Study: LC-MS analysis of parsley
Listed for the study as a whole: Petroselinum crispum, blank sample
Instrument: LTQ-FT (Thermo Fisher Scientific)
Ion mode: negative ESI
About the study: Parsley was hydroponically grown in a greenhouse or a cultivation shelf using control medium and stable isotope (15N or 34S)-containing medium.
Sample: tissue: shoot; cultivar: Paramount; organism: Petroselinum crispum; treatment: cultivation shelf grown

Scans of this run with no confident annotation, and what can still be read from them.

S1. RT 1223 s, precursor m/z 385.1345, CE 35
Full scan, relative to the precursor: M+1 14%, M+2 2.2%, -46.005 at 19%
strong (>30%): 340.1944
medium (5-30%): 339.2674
Ion formula C14H25O12-; adduct and structure open. Another ion of the same compound would help confirm this. Much of the strong signal is not assigned to this ion.

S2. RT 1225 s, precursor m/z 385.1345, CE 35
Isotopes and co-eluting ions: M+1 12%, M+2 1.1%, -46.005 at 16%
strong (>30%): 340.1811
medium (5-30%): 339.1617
Ion formula C14H25O12-; adduct and structure open. Another ion of the same compound would help confirm this. Much of the strong signal is not assigned to this ion.

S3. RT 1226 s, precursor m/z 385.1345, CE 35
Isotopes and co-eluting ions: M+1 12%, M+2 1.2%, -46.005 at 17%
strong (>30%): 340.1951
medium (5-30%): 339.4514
Ion formula C14H25O12-; adduct and structure open. Another ion of the same compound would help confirm this. Much of the strong signal is not assigned to this ion.

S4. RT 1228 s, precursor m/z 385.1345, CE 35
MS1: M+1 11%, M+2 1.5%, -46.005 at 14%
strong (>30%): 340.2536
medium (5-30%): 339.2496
Ion formula C14H25O12-; adduct and structure open. Another ion of the same compound would help confirm this. Much of the strong signal is not assigned to this ion.

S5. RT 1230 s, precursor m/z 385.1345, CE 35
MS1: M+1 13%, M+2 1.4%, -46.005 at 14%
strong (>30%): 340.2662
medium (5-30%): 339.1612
Ion formula C14H25O12-; adduct and structure open. Another ion of the same compound would help confirm this. Much of the strong signal is not assigned to this ion.

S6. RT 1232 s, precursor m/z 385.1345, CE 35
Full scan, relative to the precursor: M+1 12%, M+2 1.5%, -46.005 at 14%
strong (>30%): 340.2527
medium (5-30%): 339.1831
Ion formula C14H25O12-; adduct and structure open. Another ion of the same compound would help confirm this. Much of the strong signal is not assigned to this ion.

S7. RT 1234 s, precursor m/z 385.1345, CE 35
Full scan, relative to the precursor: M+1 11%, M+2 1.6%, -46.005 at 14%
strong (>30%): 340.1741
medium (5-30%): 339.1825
Ion formula probably C14H25O12-. Another ion of the same compound would help confirm this. Much of the strong signal is not assigned to this ion.

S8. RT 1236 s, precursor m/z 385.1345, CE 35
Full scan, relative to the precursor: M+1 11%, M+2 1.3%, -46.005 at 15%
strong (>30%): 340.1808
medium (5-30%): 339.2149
Ion formula C14H25O12-; adduct and structure open. Another ion of the same compound would help confirm this. Much of the strong signal is not assigned to this ion.

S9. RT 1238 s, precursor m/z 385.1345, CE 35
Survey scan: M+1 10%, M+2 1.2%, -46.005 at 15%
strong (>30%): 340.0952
Ion formula C14H25O12-; adduct and structure open. Another ion of the same compound would help confirm this. Much of the strong signal is not assigned to this ion.

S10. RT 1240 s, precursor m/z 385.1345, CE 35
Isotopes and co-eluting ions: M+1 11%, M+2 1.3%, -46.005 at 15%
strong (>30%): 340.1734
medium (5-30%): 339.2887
Ion formula C14H25O12-; adduct and structure open. Another ion of the same compound would help confirm this. Much of the strong signal is not assigned to this ion.

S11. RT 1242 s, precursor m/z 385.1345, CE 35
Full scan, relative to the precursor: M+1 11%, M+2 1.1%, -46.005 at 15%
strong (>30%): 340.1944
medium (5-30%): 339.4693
Ion formula C14H25O12-; adduct and structure open. Another ion of the same compound would help confirm this. Much of the strong signal is not assigned to this ion.

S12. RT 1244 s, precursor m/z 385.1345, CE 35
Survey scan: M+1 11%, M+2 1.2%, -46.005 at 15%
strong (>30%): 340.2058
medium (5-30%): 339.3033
Ion formula C14H25O12-; adduct and structure open. Another ion of the same compound would help confirm this. Much of the strong signal is not assigned to this ion.

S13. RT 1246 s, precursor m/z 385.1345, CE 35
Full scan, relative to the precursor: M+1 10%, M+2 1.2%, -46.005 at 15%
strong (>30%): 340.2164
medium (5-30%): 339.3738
Ion formula probably C14H25O12-. Another ion of the same compound would help confirm this. Much of the strong signal is not assigned to this ion.

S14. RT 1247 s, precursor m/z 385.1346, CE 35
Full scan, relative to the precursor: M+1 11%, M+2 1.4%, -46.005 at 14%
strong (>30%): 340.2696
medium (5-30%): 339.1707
Ion formula probably C14H25O12-. Another ion of the same compound would help confirm this. Much of the strong signal is not assigned to this ion.

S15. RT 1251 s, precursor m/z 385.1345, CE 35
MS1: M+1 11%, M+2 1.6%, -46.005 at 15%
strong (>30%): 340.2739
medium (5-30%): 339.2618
Ion formula probably C14H25O12-. Another ion of the same compound would help confirm this. Much of the strong signal is not assigned to this ion.

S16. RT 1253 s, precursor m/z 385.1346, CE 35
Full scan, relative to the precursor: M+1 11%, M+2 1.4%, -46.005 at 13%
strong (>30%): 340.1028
Ion formula probably C14H25O12-. Another ion of the same compound would help confirm this.
